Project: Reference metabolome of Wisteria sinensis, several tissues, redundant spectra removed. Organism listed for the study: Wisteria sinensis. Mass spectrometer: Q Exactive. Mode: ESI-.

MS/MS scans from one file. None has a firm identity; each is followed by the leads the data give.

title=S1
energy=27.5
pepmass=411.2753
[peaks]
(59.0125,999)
Ion C23H39O6-, likely [M-H]- of C23H40O6; structure open.

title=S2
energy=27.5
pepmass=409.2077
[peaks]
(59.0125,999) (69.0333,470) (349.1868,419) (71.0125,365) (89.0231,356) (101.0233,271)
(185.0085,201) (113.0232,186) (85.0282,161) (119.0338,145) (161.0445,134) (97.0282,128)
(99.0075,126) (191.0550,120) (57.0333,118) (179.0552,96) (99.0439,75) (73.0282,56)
Best ion formula, uncertain: C18H33O10-. This spectrum alone may not be enough to confirm it.

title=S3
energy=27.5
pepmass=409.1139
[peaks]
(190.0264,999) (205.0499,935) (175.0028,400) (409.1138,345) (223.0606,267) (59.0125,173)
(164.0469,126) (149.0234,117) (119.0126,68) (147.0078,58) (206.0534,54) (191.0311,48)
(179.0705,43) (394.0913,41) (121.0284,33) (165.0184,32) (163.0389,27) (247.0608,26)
Ion C19H21O10-, likely [M-H]- of C19H22O10; structure open. Class: Cinnamic acids and derivatives. Confidence 0.83.
Peak assignments: 190.0264: C10H6O4-• | 205.0499: C11H9O4- | 223.0606: C11H11O5- | 409.1138: C19H21O10- precursor

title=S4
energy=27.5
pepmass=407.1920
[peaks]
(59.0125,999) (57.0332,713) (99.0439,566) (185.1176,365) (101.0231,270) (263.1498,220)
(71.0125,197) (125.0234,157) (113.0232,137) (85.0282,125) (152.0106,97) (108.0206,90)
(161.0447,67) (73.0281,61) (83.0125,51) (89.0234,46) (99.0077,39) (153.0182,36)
Best ion formula, uncertain: C18H31O10-. This spectrum alone may not be enough to confirm it.

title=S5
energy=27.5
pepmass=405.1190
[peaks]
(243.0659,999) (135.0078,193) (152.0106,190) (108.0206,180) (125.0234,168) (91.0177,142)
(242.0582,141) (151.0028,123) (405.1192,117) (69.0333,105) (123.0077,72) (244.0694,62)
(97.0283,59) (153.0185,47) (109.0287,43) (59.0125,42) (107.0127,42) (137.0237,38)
Losses from the precursor: C6H10O5 to 243.0659. By mass alone: 108.0206 C4H2N3O-. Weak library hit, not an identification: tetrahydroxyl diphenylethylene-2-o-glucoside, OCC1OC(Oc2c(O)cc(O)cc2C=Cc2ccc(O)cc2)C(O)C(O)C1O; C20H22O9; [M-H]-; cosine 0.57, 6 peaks.

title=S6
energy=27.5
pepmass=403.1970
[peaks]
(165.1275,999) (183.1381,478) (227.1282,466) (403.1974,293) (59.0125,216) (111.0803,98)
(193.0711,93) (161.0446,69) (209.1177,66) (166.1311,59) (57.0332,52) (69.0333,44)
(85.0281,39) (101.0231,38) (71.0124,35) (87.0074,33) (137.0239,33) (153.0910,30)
Best ion formula, uncertain: C19H31O9-. This spectrum alone may not be enough to confirm it.

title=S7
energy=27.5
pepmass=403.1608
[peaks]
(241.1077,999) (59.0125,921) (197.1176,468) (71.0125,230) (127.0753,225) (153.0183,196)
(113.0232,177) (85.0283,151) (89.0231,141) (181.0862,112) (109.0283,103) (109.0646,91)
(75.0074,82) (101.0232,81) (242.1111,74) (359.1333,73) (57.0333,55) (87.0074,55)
Tentative formulas, best first: C20H24FN4O2S- (score 0.88, explains 97%). If right, neutral C20H25FN4O2S, [M-H]-. If C20H24FN4O2S-: main product ions: 241.1077 C13H18FOS-, 153.0183 C8H6FS-.

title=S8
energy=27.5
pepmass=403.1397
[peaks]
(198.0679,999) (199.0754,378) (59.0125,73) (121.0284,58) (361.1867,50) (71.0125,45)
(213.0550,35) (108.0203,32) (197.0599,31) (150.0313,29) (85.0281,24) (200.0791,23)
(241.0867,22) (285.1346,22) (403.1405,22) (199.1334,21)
Ion C21H23O8-, likely [M-H]- of C21H24O8; structure open. Confidence 0.83.
Peak assignments: 198.0679: C13H10O2-• | 403.1405: C21H23O8- precursor
